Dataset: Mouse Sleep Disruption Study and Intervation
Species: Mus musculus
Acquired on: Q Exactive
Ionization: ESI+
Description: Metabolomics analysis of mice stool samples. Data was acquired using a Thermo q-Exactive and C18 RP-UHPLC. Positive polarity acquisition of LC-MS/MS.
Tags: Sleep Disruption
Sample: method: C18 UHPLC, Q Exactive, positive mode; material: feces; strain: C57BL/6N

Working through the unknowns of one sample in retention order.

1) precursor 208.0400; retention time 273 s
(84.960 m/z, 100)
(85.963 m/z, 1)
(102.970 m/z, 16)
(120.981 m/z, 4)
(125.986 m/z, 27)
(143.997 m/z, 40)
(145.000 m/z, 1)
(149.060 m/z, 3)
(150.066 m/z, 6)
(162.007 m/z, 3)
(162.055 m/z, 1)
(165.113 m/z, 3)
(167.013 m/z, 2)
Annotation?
Likely calcium adduct ion: CaC7H10N3O2+.

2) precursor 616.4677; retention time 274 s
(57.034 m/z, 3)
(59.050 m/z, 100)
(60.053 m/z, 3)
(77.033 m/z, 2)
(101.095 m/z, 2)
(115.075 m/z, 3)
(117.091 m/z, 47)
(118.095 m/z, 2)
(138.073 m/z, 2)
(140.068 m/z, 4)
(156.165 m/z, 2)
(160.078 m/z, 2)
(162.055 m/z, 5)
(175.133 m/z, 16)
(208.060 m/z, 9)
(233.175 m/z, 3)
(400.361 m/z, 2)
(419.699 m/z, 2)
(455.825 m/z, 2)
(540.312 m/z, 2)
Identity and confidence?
Small ions: 59.050 C3H7O+. Candidate ion formulas, none certain: C36H62N3O5+ 0.24. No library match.

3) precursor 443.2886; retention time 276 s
(59.050 m/z, 3) [C3H7O+]
(60.081 m/z, 8) [C3H10N+]
(66.897 m/z, 2)
(69.061 m/z, 2)
(69.090 m/z, 1)
(81.070 m/z, 2)
(83.086 m/z, 3) [C6H11+]
(85.029 m/z, 62) [C4H5O2+]
(86.032 m/z, 3)
(90.977 m/z, 2)
(95.086 m/z, 3) [C7H11+]
(97.101 m/z, 2)
(107.085 m/z, 2)
(109.101 m/z, 3) [C8H13+]
(121.101 m/z, 3) [C9H13+]
(144.102 m/z, 2)
(149.097 m/z, 2)
(204.931 m/z, 2)
(232.928 m/z, 4)
(250.939 m/z, 3)
(383.449 m/z, 2)
(398.773 m/z, 2)
(443.289 m/z, 100) [C24H40N2NaO4+ precursor]
Which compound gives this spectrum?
C24H40N2NaO4+; most likely C24H40N2O4 as [M+Na]+. No structure assigned. Another ion of the same compound would help confirm this.

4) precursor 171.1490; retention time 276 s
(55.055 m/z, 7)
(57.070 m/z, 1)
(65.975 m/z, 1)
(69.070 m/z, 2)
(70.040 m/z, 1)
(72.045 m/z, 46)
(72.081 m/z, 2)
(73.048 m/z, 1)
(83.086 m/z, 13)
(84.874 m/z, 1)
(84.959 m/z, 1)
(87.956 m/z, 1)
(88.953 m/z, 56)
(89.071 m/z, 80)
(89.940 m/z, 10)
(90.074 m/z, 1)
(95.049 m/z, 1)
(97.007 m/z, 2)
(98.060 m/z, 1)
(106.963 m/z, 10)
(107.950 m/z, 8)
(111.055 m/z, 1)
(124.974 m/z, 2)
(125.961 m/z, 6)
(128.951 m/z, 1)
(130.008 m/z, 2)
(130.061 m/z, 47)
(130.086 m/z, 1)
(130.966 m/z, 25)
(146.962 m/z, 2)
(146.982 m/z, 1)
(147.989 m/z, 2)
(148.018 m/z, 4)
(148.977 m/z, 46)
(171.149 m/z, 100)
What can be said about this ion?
[M+H]+ of C9H18N2O, probably 3-Cyclohexyl-1,1-dimethylurea, CN(C)C(=O)NC1CCCCC1.

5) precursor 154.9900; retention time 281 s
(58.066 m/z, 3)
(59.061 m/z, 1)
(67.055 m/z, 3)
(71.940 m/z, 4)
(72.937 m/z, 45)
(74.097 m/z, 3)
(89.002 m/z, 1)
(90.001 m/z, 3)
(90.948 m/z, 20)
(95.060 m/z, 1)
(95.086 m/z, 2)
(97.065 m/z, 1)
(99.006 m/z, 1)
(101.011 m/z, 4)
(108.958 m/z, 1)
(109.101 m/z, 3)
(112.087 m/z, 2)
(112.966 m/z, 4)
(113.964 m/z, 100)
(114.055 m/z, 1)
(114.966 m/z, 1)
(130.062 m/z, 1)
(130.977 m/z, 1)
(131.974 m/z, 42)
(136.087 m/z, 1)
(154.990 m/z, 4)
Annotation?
Reads as inorganic or metal-containing ion.

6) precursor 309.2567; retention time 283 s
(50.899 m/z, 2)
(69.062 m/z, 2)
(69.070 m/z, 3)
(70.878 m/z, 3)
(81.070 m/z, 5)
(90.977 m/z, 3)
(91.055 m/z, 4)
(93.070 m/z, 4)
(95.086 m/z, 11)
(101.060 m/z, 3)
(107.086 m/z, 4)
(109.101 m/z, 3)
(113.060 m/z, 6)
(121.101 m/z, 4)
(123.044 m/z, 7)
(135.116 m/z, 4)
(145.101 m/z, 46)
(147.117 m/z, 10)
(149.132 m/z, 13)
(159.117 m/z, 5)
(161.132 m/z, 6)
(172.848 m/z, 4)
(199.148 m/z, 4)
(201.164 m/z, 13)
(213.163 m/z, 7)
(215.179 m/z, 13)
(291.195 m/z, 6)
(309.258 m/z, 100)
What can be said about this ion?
Candidate ion formulas, none certain: C23H33+ 0.72. Under C23H33+: fragments: 215.179 C16H23+, 213.163 C16H21+, 201.164 C15H21+, 199.148 C15H19+, 161.132 C12H17+, 159.117 C12H15+, 149.132 C11H17+, 147.117 C11H15+, 145.101 C11H13+, 135.116 C10H15+, 121.101 C9H13+, 109.101 C8H13+, 107.086 C8H11+, 95.086 C7H11+, 93.070 C7H9+, 91.055 C7H7+, 81.070 C6H9+, 69.070 C5H9+. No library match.

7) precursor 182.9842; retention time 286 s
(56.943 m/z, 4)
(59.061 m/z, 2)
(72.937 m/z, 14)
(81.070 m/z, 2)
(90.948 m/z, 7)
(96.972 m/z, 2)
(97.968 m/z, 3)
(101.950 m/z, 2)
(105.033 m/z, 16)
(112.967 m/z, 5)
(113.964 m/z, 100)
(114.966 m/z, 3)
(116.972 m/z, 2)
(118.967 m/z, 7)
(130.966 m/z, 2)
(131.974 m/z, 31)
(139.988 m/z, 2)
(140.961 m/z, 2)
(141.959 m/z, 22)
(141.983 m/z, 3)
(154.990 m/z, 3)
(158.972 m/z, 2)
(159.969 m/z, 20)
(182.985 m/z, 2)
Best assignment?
Reads as inorganic or metal-containing ion.

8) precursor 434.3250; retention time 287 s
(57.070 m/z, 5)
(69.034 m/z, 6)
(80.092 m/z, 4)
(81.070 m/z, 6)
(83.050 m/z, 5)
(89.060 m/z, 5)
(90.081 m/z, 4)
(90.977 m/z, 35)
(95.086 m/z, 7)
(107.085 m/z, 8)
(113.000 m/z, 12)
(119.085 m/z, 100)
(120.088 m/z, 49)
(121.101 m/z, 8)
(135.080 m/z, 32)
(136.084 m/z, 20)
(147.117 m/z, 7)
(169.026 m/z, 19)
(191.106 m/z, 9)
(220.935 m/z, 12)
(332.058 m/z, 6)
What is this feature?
Ion formula C26H44NO4+; adduct and structure open. This scan alone may not settle the call.

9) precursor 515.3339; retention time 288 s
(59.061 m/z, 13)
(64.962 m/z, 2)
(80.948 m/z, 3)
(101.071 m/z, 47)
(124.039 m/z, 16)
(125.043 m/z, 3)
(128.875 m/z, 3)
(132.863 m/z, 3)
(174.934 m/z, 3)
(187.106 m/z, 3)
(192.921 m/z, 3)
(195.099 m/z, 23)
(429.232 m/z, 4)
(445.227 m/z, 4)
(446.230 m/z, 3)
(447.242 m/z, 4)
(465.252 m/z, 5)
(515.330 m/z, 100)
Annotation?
Small ions: 101.071 C4H9N2O+, 59.061 C2H7N2+. No formula scored well. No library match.

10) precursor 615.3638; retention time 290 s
(59.050 m/z, 1)
(140.068 m/z, 10)
(146.060 m/z, 2)
(162.055 m/z, 55) [C9H8NO2+]
(163.058 m/z, 4)
(190.050 m/z, 36) [C10H8NO3+]
(191.053 m/z, 3)
(208.060 m/z, 100) [C10H10NO4+]
(209.063 m/z, 11)
(355.263 m/z, 22) [C24H35O2+]
(356.268 m/z, 5)
(447.345 m/z, 1)
What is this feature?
Best ion formula, uncertain: C34H51N2O8+. Class: Steroids and steroid derivatives.

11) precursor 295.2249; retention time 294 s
(55.055 m/z, 8) [C4H7+]
(57.070 m/z, 6) [C4H9+]
(67.055 m/z, 25) [C5H7+]
(69.070 m/z, 16) [C5H9+]
(71.086 m/z, 16) [C5H11+]
(79.054 m/z, 18) [C6H7+]
(80.948 m/z, 8)
(81.070 m/z, 35) [C6H9+]
(83.086 m/z, 8) [C6H11+]
(90.977 m/z, 43)
(93.070 m/z, 21) [C7H9+]
(95.085 m/z, 26) [C7H11+]
(97.101 m/z, 9) [C7H13+]
(99.080 m/z, 19) [C6H11O+]
(105.070 m/z, 7) [C8H9+]
(106.065 m/z, 100)
(107.068 m/z, 8)
(107.085 m/z, 18) [C8H11+]
(109.065 m/z, 5) [C7H9O+]
(109.101 m/z, 19) [C8H13+]
(121.101 m/z, 8) [C9H13+]
(125.096 m/z, 10) [C8H13O+]
(133.101 m/z, 8) [C10H13+]
(135.117 m/z, 10) [C10H15+]
(137.096 m/z, 6) [C9H13O+]
(147.116 m/z, 7) [C11H15+]
(149.133 m/z, 9) [C11H17+]
(151.112 m/z, 8) [C10H15O+]
(158.963 m/z, 7)
(189.112 m/z, 7)
(195.137 m/z, 5) [C12H19O2+]
(232.930 m/z, 5)
(259.206 m/z, 6) [C18H27O+ loss of 2 H2O]
(260.165 m/z, 41)
(277.215 m/z, 34) [C18H29O2+ loss of H2O]
(295.226 m/z, 17) [C18H31O3+ precursor]
What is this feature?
Ion formula C18H31O3+; adduct and structure open.

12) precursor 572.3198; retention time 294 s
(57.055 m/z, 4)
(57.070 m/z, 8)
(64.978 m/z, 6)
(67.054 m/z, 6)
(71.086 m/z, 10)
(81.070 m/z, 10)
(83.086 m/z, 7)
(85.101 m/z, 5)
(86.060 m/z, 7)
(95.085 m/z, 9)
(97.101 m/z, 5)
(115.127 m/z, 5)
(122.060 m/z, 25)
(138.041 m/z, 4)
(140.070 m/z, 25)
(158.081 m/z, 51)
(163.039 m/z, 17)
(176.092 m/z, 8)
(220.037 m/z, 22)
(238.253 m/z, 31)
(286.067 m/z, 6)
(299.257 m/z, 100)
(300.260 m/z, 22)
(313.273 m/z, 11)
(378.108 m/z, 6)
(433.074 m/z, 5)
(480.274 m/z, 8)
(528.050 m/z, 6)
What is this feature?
Small ions: 158.081 C7H12NO3+, 97.101 C7H13+, 95.085 C7H11+, 86.060 C4H8NO+, 85.101 C6H13+, 83.086 C6H11+, 81.070 C6H9+, 71.086 C5H11+, 67.054 C5H7+, 57.070 C4H9+. Candidate ion formulas, none certain: C25H51NO11P+ 0.33; C32H46NO8+ 0.31. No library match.

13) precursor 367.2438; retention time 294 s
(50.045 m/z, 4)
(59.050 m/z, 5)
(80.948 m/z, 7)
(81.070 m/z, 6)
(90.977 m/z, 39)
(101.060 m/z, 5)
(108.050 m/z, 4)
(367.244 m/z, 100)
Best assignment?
Best ion formula, uncertain: C19H36NaO5+. This scan alone may not settle the call.

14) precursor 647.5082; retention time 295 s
(64.977 m/z, 6)
(65.966 m/z, 5)
(67.055 m/z, 9) [C5H7+]
(81.070 m/z, 40) [C6H9+]
(94.983 m/z, 5)
(95.086 m/z, 31) [C7H11+]
(109.101 m/z, 21) [C8H13+]
(121.101 m/z, 13) [C9H13+]
(123.117 m/z, 20) [C9H15+]
(147.117 m/z, 6) [C11H15+]
(187.149 m/z, 7)
(243.211 m/z, 7) [C18H27+]
(261.220 m/z, 26) [C18H29O+]
(279.231 m/z, 100) [C18H31O2+]
(280.235 m/z, 28)
(297.242 m/z, 55) [C18H33O3+]
(298.244 m/z, 6)
What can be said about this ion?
Best ion formula, uncertain: C36H71O9+. Another ion of the same compound would help confirm this.

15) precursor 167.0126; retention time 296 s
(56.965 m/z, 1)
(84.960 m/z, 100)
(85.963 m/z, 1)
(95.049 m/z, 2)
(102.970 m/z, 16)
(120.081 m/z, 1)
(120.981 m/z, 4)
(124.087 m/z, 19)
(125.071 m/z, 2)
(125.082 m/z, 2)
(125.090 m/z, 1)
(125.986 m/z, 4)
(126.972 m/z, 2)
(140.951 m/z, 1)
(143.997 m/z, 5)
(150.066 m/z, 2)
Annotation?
Likely calcium adduct ion: CaC5H7N2O2+.

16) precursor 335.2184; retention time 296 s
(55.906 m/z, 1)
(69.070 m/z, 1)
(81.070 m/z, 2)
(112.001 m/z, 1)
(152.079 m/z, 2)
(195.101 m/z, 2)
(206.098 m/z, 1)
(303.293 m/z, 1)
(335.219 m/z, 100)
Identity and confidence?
Best ion formula, uncertain: C18H32NaO4+.
